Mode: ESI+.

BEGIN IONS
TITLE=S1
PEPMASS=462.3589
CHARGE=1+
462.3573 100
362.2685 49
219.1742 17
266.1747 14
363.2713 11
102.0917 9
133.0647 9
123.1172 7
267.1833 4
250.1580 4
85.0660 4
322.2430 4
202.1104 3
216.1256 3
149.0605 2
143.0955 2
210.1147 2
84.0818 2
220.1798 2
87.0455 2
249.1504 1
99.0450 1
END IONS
Likely formula C28H47NO4 ([M+H]+, ion C28H48NO4+). Retention time: 4.5 min.

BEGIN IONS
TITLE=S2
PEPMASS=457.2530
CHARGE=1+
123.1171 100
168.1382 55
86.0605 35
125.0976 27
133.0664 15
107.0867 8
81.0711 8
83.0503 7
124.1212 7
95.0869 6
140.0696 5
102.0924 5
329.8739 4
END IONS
By mass alone: 86.0605 C4H8NO+. Retention time: 4.6 min.

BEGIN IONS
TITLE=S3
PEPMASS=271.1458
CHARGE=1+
159.0205 100 C6H8O3P+
215.0831 38 C10H16O3P+ (loss of C4H8)
240.2318 16
254.2113 11
160.0238 8
95.0496 6
216.0866 6
90.0554 5
95.0861 4
147.1168 3
241.2393 3
195.1408 3
109.1024 3
133.0665 3
208.2089 2
91.0557 2
END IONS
Likely formula C14H23O3P ([M+H]+, ion C14H24O3P+). Likely class: Benzene and substituted derivatives. Retention time: 4.4 min.
Possible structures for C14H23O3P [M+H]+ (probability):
  dibutyl phenyl phosphite, CCCCOP(OCCCC)Oc1ccccc1: 7%
  dibutoxyphosphorylbenzene, CCCCOP(=O)(OCCCC)c1ccccc1: 7%
  something else: 86%

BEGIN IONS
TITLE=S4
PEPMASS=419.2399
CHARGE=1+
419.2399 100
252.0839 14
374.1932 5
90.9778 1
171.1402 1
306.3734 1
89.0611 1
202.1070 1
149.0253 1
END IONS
Best ion formula, uncertain: C22H36NaO6+. This ion alone may not settle the call. Retention time: 4.7 min.

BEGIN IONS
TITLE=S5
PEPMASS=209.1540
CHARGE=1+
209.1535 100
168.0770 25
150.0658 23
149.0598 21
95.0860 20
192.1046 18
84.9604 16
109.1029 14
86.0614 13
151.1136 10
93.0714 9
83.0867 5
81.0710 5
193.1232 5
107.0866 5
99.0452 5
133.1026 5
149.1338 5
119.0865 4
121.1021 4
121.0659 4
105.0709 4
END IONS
Composition C13H21O2+; not identified further. A better scan would help confirm this. Some main peaks are unassigned, so the spectrum may be mixed. Retention time: 4.5 min.

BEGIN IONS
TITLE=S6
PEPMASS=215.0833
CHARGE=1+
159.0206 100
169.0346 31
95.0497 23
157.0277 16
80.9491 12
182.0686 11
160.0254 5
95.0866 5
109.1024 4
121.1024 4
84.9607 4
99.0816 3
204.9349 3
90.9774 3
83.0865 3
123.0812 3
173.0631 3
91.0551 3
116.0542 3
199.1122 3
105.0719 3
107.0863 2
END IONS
Losses from the precursor: C4H8 to 159.0206. By mass alone: 95.0497 C6H7O+. Retention time: 4.5 min.

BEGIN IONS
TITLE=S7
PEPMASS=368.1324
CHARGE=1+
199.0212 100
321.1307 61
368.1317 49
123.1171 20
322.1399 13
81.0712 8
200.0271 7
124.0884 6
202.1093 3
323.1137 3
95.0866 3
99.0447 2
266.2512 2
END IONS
Formula candidates: C21H22NO3S+ 0.11. Retention time: 4.4 min.

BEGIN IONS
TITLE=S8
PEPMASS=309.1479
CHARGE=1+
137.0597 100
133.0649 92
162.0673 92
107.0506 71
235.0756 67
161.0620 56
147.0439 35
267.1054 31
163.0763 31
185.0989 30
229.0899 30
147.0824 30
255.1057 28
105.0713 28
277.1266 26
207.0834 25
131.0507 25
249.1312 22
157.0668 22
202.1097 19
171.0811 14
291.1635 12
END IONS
Unassigned. Retention time: 4.5 min.

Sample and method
Organism or sample type: Homo sapiens
Mass spectrometer: Q Exactive
Preparation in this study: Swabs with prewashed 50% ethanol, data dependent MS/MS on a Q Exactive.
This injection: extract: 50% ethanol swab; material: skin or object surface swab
Study: MS Group 4 Person 4.1 through 4.4
